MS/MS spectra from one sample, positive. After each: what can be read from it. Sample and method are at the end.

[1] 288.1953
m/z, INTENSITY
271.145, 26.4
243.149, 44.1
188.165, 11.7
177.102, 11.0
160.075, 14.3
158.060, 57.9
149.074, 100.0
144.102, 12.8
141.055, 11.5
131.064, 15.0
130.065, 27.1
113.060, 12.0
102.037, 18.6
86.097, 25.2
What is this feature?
By mass alone: 160.075 C10H10NO+, 158.060 C10H8NO+, 144.102 C7H14NO2+, 130.065 C9H8N+, 113.060 C6H9O2+, 86.097 C5H12N+. Formula: undetermined. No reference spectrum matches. Observed at 8.6 min.

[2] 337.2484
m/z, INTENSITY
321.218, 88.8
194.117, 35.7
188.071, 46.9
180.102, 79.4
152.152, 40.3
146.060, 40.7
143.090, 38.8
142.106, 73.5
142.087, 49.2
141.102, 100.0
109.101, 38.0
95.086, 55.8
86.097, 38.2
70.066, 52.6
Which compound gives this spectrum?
Ranked ion formulas (unconfirmed): C19H33N2O3+ (62% of fragment height). If right, neutral C19H32N2O3, [M+H]+. Assuming C19H33N2O3+: peaks explained: 321.218 C18H29N2O3+, 194.117 C11H16NO2+, 180.102 C10H14NO2+, 146.060 C9H8NO+, 142.087 C7H12NO2+, 141.102 C7H13N2O+, 109.101 C8H13+, 95.086 C7H11+, 86.097 C5H12N+, 70.066 C4H8N+. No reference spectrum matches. Observed at 8.6 min.

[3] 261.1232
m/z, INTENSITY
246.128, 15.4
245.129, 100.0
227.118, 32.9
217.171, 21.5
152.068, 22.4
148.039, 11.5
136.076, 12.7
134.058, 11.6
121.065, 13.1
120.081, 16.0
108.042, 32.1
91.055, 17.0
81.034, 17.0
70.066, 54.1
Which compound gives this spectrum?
C14H17N2O3+; most likely C14H16N2O3 as [M+H]+. No structure assigned. Observed at 8.6 min.

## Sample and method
Mass spectrometer: Q Exactive
This injection: run type: medium control; medium: modified maltose-yeast extract-malt extract agar
Project: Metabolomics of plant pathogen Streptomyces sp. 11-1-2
Keywords: Streptomyces, Phytotoxin, Plant pathogen, metabolomics
MassIVE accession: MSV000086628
